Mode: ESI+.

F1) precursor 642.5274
very strong (over 50%): m/z 507.405, 313.274 [C19H37O3+]
strong (20 to 50%): m/z 335.257 [C21H35O3+], 261.221 [C18H29O+], 573.488
medium (5 to 20%): m/z 508.407, 591.496, 467.373 [C28H51O5+], 351.251 [C21H35O4+], 277.217 [C18H29O2+], 314.277, 239.235, 243.211 [C18H27+], 574.488, 149.131 [C11H17+], 336.261, 589.484 [C37H65O5+]
weak (up to 5%): m/z 109.100 [C8H13+]
What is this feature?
Ion formula probably C37H72NO7+. This scan alone may not settle the call. tR 16.8 min.

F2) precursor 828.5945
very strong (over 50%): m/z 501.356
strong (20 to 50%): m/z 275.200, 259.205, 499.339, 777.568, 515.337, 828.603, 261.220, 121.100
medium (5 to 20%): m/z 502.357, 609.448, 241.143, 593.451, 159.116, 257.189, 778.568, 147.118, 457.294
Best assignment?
No confident formula. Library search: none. tR 16.7 min.

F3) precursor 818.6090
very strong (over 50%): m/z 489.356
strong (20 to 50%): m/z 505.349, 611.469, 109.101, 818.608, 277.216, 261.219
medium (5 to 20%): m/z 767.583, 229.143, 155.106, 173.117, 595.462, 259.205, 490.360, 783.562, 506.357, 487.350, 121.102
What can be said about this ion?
Low-mass fragments fit 109.101 C8H13+. No confident formula. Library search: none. tR 17.2 min.

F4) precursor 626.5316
very strong (over 50%): m/z 313.273 [C19H37O3+], 335.257 [C21H35O3+], 261.221 [C18H29O+]
strong (20 to 50%): m/z 573.485 [C37H65O4+], 243.211 [C18H27+]
medium (5 to 20%): m/z 591.496 [C37H67O5+], 314.276, 336.261, 163.147 [C12H19+], 149.133 [C11H17+], 317.247 [C21H33O2+], 262.223, 95.085 [C7H11+], 574.488, 135.117, 177.163 [C13H21+]
weak (up to 5%): m/z 239.236 [C16H31O+], 233.227 [C17H29+]
What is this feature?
Ion formula probably C37H72NO6+. tR 17.1 min.

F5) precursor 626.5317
very strong (over 50%): m/z 313.273 [C19H37O3+], 335.258 [C21H35O3+], 261.220 [C18H29O+], 573.487 [C37H65O4+]
medium (5 to 20%): m/z 243.209 [C18H27+], 591.499 [C37H67O5+], 574.493, 314.277, 163.146, 95.084 [C7H11+], 147.115, 121.100, 161.129, 135.119, 149.133, 317.240, 239.237 [C16H31O+]
weak (up to 5%): m/z 123.118
Annotation?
Ion formula probably C37H72NO6+. tR 17.0 min.

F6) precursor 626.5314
very strong (over 50%): m/z 313.273 [C19H37O3+], 261.221 [C18H29O+], 335.258 [C21H35O3+]
strong (20 to 50%): m/z 243.211 [C18H27+], 573.487 [C37H65O4+]
medium (5 to 20%): m/z 591.497 [C37H67O5+], 163.149 [C12H19+], 314.277, 336.260, 177.163 [C13H21+], 149.132 [C11H17+], 262.225, 95.085 [C7H11+], 574.491, 135.117, 233.225 [C17H29+]
weak (up to 5%): m/z 109.102, 173.131 [C13H17+]
Best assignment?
Ion formula probably C37H72NO6+. tR 17.2 min.

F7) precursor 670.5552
very strong (over 50%): m/z 495.405 [C30H55O5+], 341.303 [C21H41O3+]
strong (20 to 50%): m/z 535.434, 351.251 [C21H35O4+], 340.291, 339.288 [C21H39O3+], 229.143 [C12H21O4+], 277.215 [C18H29O2+]
medium (5 to 20%): m/z 336.262, 494.386, 335.258 [C21H35O3+], 496.409, 618.521 [C39H70O5+•], 617.515 [C39H69O5+], 227.126 [C12H19O4+], 261.219 [C18H29O+], 342.307, 109.100 [C8H13+]
Identity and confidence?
Ion formula probably C39H76NO7+. tR 17.1 min.

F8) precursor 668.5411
very strong (over 50%): m/z 339.288 [C21H39O3+], 533.419, 335.257 [C21H35O3+]
strong (20 to 50%): m/z 617.513, 261.220 [C18H29O+], 493.386 [C30H53O5+], 337.272 [C21H37O3+], 599.499
medium (5 to 20%): m/z 491.373, 534.421, 277.216 [C18H29O2+], 265.254, 109.100 [C8H13+], 340.292, 351.251 [C21H35O4+], 243.208, 149.132 [C11H17+], 618.511 [C38H68NO5+]
Identity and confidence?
Ion formula probably C39H74NO7+. tR 17.0 min.

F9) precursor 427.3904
very strong (over 50%): m/z 427.391 [precursor], 205.196, 191.179 [C14H23+], 219.210 [C16H27+]
strong (20 to 50%): m/z 409.384 [C30H49+], 109.101 [C8H13+], 323.331 [C22H43O+], 111.117 [C8H15+], 163.148 [C12H19+], 97.101 [C7H13+], 95.086 [C7H11+], 203.180 [C15H23+], 123.116 [C9H15+]
medium (5 to 20%): m/z 217.196, 125.132 [C9H17+], 149.133 [C11H17+], 83.086 [C6H11+], 135.115
What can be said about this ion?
C30H51O+; most likely C30H50O as [M+H]+. No structure assigned. Likely class: Prenol lipids. tR 17.2 min.

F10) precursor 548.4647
very strong (over 50%): m/z 277.216 [C18H29O2+]
strong (20 to 50%): m/z 133.101, 259.205 [C18H27O+], 149.131 [C11H17+]
medium (5 to 20%): m/z 159.116, 241.195 [C18H25+], 121.100, 173.131 [C13H17+], 135.115, 278.220, 147.046, 163.148 [C12H19+], 199.147 [C15H19+], 147.118, 95.085 [C7H11+], 171.119, 107.086 [C8H11+]
weak (up to 5%): m/z 109.099
Which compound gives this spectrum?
Tentatively 9-octanoyloxyhexacosa-14,17,20,23-tetraenoic acid, CCC=CCC=CCC=CCC=CCCCCC(CCCCCCCC(=O)O)OC(=O)CCCCCCC or a related isomer (C34H58O4, [M+NH4]+). Likely class: Fatty Acyls. tR 17.1 min.

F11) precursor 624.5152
very strong (over 50%): m/z 293.247 [C19H33O2+], 589.482 [C37H65O5+], 313.272 [C19H37O3+], 277.215 [C18H29O2+]
strong (20 to 50%): m/z 351.252 [C21H35O4+], 95.085 [C7H11+], 261.221 [C18H29O+], 109.101 [C8H13+]
medium (5 to 20%): m/z 243.211 [C18H27+], 111.080 [C7H11O+], 590.484, 175.147 [C13H19+], 335.257 [C21H35O3+], 263.235 [C18H31O+], 81.069 [C6H9+], 314.276, 151.148 [C11H19+], 161.133
Which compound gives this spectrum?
Ion formula probably C37H70NO6+. This scan alone may not settle the call. tR 17.3 min.

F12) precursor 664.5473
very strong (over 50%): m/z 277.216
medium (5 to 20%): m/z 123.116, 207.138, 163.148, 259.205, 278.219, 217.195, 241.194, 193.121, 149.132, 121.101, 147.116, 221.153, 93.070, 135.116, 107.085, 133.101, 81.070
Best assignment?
Tentative formulas, best first: C40H74NO6+, score 0.82. The first would be C40H70O6 as [M+NH4]+. Assuming C40H74NO6+: fragments: 277.216 C18H29O2+, 259.205 C18H27O+, 241.194 C18H25+, 221.153 C14H21O2+, 217.195 C16H25+, 207.138 C13H19O2+, 193.121 C12H17O2+, 163.148 C12H19+, 149.132 C11H17+, 123.116 C9H15+, 107.085 C8H11+, 93.070 C7H9+, 81.070 C6H9+. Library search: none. tR 17.1 min.

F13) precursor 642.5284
very strong (over 50%): m/z 313.274 [C19H37O3+], 261.221 [C18H29O+], 335.258 [C21H35O3+]
strong (20 to 50%): m/z 467.373 [C28H51O5+], 573.487, 243.210 [C18H27+]
medium (5 to 20%): m/z 591.499, 351.252 [C21H35O4+], 314.278, 163.147 [C12H19+], 277.215 [C18H29O2+], 468.375, 336.260, 149.133, 239.237 [C16H31O+], 177.163 [C13H21+], 262.223, 574.490
Annotation?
Ion formula probably C37H72NO7+. This scan alone may not settle the call. tR 17.0 min.

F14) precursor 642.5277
very strong (over 50%): m/z 313.274 [C19H37O3+], 261.221 [C18H29O+], 335.259
strong (20 to 50%): m/z 467.373 [C28H51O5+], 243.211 [C18H27+]
medium (5 to 20%): m/z 163.149, 351.251 [C21H35O4+], 573.487, 277.217 [C18H29O2+], 149.132 [C11H17+], 314.277, 177.163 [C13H21+], 109.101 [C8H13+], 591.498, 95.086 [C7H11+], 336.261, 239.234, 161.132
What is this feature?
Ion formula probably C37H72NO7+. This scan alone may not settle the call. tR 17.0 min.

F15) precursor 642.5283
very strong (over 50%): m/z 313.275 [C19H37O3+], 261.222 [C18H29O+], 335.259 [C21H35O3+]
strong (20 to 50%): m/z 467.374 [C28H51O5+], 573.487, 243.211 [C18H27+]
medium (5 to 20%): m/z 351.252 [C21H35O4+], 591.496, 277.216 [C18H29O2+], 314.277, 163.147 [C12H19+], 149.132 [C11H17+], 336.259, 239.237 [C16H31O+], 468.376, 262.224
weak (up to 5%): m/z 177.164 [C13H21+], 574.488
Identity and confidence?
Ion formula probably C37H72NO7+. This scan alone may not settle the call. tR 17.0 min.

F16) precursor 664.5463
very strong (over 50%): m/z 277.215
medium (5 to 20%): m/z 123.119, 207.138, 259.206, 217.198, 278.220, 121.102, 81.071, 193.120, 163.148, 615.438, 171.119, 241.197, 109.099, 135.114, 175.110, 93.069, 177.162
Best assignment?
Low-mass fragments fit 163.148 C12H19+, 93.069 C7H9+. No confident formula. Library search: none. tR 17.2 min.

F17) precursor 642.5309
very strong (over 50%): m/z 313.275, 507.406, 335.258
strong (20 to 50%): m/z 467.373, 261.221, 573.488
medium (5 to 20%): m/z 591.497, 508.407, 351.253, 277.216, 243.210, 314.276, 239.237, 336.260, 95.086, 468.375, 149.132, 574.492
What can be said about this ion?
Low-mass fragments fit 149.132 C11H17+, 95.086 C7H11+. No confident formula. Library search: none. tR 16.9 min.

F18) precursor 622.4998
very strong (over 50%): m/z 587.466 [C37H63O5+], 275.200 [C18H27O2+], 313.272 [C19H37O3+]
strong (20 to 50%): m/z 349.236 [C21H33O4+], 219.174 [C15H23O+]
medium (5 to 20%): m/z 588.471, 149.095 [C10H13O+], 257.191, 209.151, 133.101, 107.085 [C8H11+], 135.117, 147.117, 227.130, 350.239, 605.470, 314.272, 119.085 [C9H11+]
Which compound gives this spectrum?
Ion formula probably C37H68NO6+. tR 16.9 min.

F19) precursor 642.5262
very strong (over 50%): m/z 507.402, 313.273 [C19H37O3+], 335.258 [C21H35O3+]
strong (20 to 50%): m/z 261.221 [C18H29O+], 573.485
medium (5 to 20%): m/z 351.251 [C21H35O4+], 508.406, 591.495, 277.215 [C18H29O2+], 243.209 [C18H27+], 239.238, 149.133 [C11H17+], 314.277, 95.085 [C7H11+], 467.372 [C28H51O5+], 195.137 [C12H19O2+], 81.070 [C6H9+], 574.490
What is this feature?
Ion formula probably C37H72NO7+. This scan alone may not settle the call. tR 16.8 min.

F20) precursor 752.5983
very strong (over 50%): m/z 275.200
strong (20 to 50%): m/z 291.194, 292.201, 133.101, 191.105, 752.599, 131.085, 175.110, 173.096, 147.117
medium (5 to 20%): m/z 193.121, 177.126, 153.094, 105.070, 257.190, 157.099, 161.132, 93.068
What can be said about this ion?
Low-mass fragments fit 131.085 C10H11+, 105.070 C8H9+. No confident formula. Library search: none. tR 16.8 min.

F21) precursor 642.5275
very strong (over 50%): m/z 313.274 [C19H37O3+], 335.257 [C21H35O3+], 261.220 [C18H29O+]
strong (20 to 50%): m/z 467.372 [C28H51O5+], 243.210 [C18H27+]
medium (5 to 20%): m/z 573.486, 163.147 [C12H19+], 351.252 [C21H35O4+], 591.496, 314.275, 149.133 [C11H17+], 277.215 [C18H29O2+], 336.261, 95.085 [C7H11+], 177.163 [C13H21+], 109.100 [C8H13+], 239.236 [C16H31O+], 262.224
Which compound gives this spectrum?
C37H72NO7+; most likely C37H68O7 as [M+NH4]+. No structure assigned. This scan alone may not settle the call. tR 17.0 min.

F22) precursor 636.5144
very strong (over 50%): m/z 275.198 [C18H27O2+]
strong (20 to 50%): m/z 133.101, 119.086 [C9H11+]
medium (5 to 20%): m/z 131.086 [C10H11+], 159.117, 233.154 [C15H21O2+], 145.101, 147.115, 105.070 [C8H9+], 93.070 [C7H9+], 91.055 [C7H7+], 161.130, 117.070 [C9H9+], 81.070 [C6H9+], 276.203, 274.188, 273.185 [C18H25O2+], 95.086 [C7H11+]
Which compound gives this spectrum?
Ion formula probably C38H70NO6+. tR 16.8 min.

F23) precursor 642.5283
very strong (over 50%): m/z 313.274 [C19H37O3+], 261.221 [C18H29O+], 335.258 [C21H35O3+]
strong (20 to 50%): m/z 467.371 [C28H51O5+], 243.211 [C18H27+]
medium (5 to 20%): m/z 163.148 [C12H19+], 314.278, 351.252 [C21H35O4+], 149.134, 573.489, 277.216 [C18H29O2+], 95.086 [C7H11+], 239.234, 109.101 [C8H13+], 336.262, 591.496, 161.133, 135.118
What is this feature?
C37H72NO7+; most likely C37H68O7 as [M+NH4]+. No structure assigned. This scan alone may not settle the call. tR 17.0 min.

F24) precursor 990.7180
very strong (over 50%): m/z 259.204 [C18H27O+], 261.221 [C18H29O+], 135.116, 133.101, 107.085 [C8H11+], 109.101 [C8H13+], 149.133 [C11H17+], 95.085 [C7H11+], 275.199 [C18H27O2+], 93.070 [C7H9+], 990.714 [precursor], 147.116, 121.102, 159.117, 277.215 [C18H29O2+], 145.101, 81.070 [C6H9+]
strong (20 to 50%): m/z 119.085 [C9H11+]
Annotation?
Ion formula probably C57H100NO12+. tR 16.7 min.

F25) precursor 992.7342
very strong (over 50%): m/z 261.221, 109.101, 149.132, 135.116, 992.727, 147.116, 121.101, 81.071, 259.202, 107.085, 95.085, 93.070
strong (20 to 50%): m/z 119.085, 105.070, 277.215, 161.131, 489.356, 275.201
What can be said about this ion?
Low-mass fragments fit 149.132 C11H17+, 119.085 C9H11+, 109.101 C8H13+, 107.085 C8H11+, 105.070 C8H9+, 95.085 C7H11+, 93.070 C7H9+. No confident formula. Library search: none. tR 17.2 min.

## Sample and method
Source given for the study: eudicotyledons
Instrument: Maxis II q-TOF
Preparation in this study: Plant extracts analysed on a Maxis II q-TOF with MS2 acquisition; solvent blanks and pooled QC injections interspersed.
Study: Various plant parts
Keywords: Euphorbia, LC-MS
